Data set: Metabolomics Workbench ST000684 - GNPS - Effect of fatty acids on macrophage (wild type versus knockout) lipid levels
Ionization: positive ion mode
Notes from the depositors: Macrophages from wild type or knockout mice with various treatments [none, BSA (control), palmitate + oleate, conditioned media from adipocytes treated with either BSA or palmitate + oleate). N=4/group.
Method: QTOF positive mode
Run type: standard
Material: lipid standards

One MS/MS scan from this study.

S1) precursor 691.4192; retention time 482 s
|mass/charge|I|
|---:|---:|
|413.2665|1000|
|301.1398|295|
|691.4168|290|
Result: Tentative composition C40H60NaO8+. This scan alone may not settle the call.
